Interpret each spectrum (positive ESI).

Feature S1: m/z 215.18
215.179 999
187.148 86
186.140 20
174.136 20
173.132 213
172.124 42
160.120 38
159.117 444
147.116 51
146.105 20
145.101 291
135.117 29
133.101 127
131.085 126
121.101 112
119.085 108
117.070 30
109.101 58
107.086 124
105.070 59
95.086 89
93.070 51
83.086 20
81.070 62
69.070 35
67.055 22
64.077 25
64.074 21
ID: Low-mass fragments fit 131.085 C10H11+, 119.085 C9H11+, 109.101 C8H13+, 107.086 C8H11+, 105.070 C8H9+, 95.086 C7H11+, 93.070 C7H9+, 81.070 C6H9+. RT 445 s.

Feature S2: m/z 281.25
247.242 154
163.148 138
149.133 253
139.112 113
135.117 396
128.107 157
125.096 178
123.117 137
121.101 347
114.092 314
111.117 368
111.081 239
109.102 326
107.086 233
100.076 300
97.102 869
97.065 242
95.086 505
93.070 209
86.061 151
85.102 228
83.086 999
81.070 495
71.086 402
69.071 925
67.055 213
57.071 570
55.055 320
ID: Low-mass fragments fit 95.086 C7H11+, 85.102 C6H13+, 83.086 C6H11+, 81.070 C6H9+, 71.086 C5H11+, 69.071 C5H9+, 57.071 C4H9+, 55.055 C4H7+. RT 441 s.

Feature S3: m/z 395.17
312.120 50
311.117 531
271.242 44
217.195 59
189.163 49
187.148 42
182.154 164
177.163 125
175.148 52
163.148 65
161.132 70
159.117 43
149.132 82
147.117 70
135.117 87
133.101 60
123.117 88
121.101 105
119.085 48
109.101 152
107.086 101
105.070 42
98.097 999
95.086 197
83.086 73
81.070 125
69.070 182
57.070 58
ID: Low-mass fragments fit 109.101 C8H13+, 107.086 C8H11+, 98.097 C6H12N+, 95.086 C7H11+, 83.086 C6H11+, 81.070 C6H9+, 69.070 C5H9+, 57.070 C4H9+. RT 445 s.

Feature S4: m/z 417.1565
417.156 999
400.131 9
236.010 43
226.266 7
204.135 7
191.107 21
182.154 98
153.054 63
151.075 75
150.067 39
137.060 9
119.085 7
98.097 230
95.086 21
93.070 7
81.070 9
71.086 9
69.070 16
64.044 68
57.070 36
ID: Low-mass fragments fit 98.097 C6H12N+, 95.086 C7H11+, 69.070 C5H9+, 57.070 C4H9+. RT 444 s.

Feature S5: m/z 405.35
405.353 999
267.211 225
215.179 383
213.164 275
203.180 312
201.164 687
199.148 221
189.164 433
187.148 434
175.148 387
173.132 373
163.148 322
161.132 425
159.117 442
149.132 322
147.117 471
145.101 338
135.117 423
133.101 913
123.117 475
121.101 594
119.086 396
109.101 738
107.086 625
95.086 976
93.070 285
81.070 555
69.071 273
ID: Low-mass fragments fit 119.086 C9H11+, 109.101 C8H13+, 107.086 C8H11+, 95.086 C7H11+, 93.070 C7H9+, 81.070 C6H9+, 69.071 C5H9+. RT 442 s.

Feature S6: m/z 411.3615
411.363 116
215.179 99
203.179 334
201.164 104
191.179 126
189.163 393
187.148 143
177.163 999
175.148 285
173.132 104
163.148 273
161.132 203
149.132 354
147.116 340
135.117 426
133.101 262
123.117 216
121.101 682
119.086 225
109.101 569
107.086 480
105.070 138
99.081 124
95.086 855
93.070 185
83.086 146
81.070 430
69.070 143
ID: Low-mass fragments fit 119.086 C9H11+, 109.101 C8H13+, 107.086 C8H11+, 95.086 C7H11+, 93.070 C7H9+, 83.086 C6H11+, 81.070 C6H9+, 69.070 C5H9+. RT 443 s.

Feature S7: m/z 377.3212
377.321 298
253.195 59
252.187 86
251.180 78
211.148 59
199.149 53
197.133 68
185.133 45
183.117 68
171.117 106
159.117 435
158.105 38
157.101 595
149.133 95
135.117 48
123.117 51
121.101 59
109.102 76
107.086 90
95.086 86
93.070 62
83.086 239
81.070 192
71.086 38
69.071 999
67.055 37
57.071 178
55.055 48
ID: Low-mass fragments fit 171.117 C13H15+, 157.101 C12H13+, 107.086 C8H11+, 95.086 C7H11+, 83.086 C6H11+, 81.070 C6H9+, 69.071 C5H9+, 57.071 C4H9+. RT 441 s.

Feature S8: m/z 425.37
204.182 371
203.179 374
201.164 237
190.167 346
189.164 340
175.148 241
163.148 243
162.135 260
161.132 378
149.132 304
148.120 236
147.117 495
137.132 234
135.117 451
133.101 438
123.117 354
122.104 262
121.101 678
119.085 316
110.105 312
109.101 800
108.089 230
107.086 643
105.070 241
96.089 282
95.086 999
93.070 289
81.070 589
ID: Low-mass fragments fit 137.132 C10H17+, 119.085 C9H11+, 109.101 C8H13+, 107.086 C8H11+, 105.070 C8H9+, 95.086 C7H11+, 93.070 C7H9+, 81.070 C6H9+. RT 444 s.

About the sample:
Organism or sample type: Euphorbiaceae
Instrument: Q-Exactive Plus
Preparation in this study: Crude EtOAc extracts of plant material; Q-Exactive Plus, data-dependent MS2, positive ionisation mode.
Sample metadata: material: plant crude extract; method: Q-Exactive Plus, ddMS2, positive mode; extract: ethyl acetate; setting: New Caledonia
Dataset: New Caledonian Euphorbiaceae part1
Tags: euphorbiaceae, new-caledonia
